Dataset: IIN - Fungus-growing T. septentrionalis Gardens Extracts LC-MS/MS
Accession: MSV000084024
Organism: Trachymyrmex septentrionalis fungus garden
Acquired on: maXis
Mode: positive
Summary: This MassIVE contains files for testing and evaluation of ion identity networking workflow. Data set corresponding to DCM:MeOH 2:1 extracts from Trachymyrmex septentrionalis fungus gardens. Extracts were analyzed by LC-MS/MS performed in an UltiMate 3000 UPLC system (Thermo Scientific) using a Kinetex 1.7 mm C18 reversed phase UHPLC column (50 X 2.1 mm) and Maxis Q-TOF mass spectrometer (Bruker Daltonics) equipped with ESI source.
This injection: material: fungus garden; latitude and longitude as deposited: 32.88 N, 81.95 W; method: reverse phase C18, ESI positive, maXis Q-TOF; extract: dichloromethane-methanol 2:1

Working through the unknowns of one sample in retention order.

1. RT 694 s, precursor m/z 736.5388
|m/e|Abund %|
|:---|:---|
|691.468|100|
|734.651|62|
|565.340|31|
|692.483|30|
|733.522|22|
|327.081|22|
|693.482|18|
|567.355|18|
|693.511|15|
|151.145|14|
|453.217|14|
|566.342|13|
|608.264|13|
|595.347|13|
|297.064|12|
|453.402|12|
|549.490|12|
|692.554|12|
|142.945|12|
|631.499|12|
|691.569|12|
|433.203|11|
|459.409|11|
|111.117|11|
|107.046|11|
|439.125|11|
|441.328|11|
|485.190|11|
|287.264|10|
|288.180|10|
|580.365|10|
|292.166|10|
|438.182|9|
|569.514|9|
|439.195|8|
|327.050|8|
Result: Precursor loses CO2 to 692.554. Small ions: 111.117 C8H15+.

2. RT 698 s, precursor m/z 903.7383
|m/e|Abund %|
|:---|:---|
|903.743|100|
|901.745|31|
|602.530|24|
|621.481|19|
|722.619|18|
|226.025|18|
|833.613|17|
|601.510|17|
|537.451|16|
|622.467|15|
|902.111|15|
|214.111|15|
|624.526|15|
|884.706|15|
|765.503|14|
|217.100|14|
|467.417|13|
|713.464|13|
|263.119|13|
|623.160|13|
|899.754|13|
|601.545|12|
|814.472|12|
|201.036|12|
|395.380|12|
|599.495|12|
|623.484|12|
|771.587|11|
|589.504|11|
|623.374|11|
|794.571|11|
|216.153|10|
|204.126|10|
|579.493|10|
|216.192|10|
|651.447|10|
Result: Tentative composition C59H99O6+. A better scan would help confirm this. Some main peaks are unassigned, so the spectrum may be mixed.

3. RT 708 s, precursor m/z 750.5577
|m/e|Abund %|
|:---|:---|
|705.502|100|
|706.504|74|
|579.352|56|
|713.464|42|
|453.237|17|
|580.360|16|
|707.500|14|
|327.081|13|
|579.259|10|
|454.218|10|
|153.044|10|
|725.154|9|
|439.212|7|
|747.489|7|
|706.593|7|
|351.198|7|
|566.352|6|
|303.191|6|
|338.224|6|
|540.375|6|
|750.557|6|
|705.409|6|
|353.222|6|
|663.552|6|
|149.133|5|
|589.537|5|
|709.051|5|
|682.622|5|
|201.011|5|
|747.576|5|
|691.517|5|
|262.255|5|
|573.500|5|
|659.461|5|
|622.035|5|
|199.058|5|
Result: Precursor loses C2H7N to 705.502. Small ions: 149.133 C11H17+.

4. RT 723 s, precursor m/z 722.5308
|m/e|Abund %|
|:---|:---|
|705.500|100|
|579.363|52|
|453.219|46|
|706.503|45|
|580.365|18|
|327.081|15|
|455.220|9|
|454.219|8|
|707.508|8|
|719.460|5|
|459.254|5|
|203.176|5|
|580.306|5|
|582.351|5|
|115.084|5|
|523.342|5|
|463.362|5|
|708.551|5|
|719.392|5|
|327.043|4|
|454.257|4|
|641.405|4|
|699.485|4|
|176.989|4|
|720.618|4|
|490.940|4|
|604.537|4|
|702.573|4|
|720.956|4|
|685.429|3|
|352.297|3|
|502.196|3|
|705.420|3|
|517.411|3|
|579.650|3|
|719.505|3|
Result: Precursor loses NH3 to 705.500. Ranked ion formulas (unconfirmed): C40H72N3O8+ 0.44.

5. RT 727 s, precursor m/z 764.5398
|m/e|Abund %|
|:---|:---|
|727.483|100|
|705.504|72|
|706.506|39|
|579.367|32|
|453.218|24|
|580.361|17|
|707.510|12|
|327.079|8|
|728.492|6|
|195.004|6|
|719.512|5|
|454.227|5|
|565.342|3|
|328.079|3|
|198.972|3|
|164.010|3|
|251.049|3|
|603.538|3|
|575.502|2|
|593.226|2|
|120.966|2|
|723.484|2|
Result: Tentative composition C40H79NO10P+. This ion alone may not settle the call.
Peak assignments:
  706.506 C37H73NO9P+
  705.504 C38H74O9P+
  580.361 C28H55NO9P+
  579.367 C29H56O9P+
  195.004 C5H8O6P+

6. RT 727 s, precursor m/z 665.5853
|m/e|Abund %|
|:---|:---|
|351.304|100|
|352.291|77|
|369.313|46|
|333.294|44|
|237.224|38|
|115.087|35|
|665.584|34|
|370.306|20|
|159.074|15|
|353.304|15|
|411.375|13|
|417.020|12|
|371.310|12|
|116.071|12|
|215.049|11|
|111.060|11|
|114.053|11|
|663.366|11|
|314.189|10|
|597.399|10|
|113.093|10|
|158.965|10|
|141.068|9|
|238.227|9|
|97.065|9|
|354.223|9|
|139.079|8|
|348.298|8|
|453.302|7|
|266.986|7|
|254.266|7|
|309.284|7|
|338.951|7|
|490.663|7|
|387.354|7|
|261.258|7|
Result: Tentative composition C40H77N2O5+. A better scan would help confirm this.

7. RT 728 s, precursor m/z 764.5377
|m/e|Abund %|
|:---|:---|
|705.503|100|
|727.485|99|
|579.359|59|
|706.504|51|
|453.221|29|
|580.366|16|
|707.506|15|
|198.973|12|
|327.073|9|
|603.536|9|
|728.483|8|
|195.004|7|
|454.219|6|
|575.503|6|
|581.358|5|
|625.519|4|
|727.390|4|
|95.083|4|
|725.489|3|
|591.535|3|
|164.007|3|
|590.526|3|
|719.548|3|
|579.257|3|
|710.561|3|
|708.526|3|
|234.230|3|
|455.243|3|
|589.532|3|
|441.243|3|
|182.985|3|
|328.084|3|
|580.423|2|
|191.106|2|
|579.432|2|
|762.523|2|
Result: Tentative composition C40H79NO10P+. This ion alone may not settle the call.

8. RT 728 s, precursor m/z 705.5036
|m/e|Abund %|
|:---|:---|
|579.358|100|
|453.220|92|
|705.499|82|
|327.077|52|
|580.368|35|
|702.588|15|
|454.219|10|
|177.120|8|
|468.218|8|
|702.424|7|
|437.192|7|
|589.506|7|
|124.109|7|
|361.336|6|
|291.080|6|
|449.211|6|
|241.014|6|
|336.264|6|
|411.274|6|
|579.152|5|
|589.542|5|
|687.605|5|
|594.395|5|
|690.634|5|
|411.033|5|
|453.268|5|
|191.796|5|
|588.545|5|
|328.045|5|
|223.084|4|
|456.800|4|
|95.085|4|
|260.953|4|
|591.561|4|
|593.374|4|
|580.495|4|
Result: Tentative composition C45H70O4P+.
Chance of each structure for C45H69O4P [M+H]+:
  tris(4-nonylphenyl) phosphate, CCCCCCCCCc1ccc(OP(=O)(Oc2ccc(CCCCCCCCC)cc2)Oc2ccc(CCCCCCCCC)cc2)cc1: 0.07
  tris(2-nonylphenyl) phosphate, CCCCCCCCCc1ccccc1OP(=O)(Oc1ccccc1CCCCCCCCC)Oc1ccccc1CCCCCCCCC: 0.04
  none of these: 0.89
Peak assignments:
  705.499 C45H70O4P+ precursor
  593.374 C37H54O4P+
  579.358 C36H52O4P+
  453.220 C27H34O4P+
  327.077 C18H16O4P+
  95.085 C7H11+

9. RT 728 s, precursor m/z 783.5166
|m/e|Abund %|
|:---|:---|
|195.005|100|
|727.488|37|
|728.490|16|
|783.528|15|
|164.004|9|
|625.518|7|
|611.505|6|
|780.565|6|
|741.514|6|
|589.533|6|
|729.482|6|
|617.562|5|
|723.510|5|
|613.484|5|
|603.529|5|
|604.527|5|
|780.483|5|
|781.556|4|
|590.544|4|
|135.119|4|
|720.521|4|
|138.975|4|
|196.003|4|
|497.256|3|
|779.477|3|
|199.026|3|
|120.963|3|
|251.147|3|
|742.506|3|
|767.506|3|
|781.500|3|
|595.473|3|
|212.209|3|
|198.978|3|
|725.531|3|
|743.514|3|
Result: Tentative composition C41H77NaO10P+.

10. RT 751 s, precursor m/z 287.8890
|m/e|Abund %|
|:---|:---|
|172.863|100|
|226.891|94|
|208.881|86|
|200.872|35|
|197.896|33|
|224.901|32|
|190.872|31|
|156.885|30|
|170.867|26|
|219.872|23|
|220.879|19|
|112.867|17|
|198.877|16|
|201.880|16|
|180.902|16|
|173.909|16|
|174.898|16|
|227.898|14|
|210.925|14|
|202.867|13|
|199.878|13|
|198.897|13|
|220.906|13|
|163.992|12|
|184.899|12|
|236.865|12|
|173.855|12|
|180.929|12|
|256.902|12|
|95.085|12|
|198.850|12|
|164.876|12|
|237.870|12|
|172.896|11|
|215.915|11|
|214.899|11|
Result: Tentative composition C4H5Cl2KNO5S+.
Peak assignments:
  226.891 C3H2Cl2KO5+
  224.901 C3H3ClKO5S+
  220.879 C4Cl2KO4+
  215.915 CH4ClKNO5S+
  208.881 C3Cl2KO4+
  198.877 C2H2Cl2KO2S+
  184.899 C2H4Cl2KOS+
  180.929 C2H3ClKO5+
  172.863 Cl2KO2S+
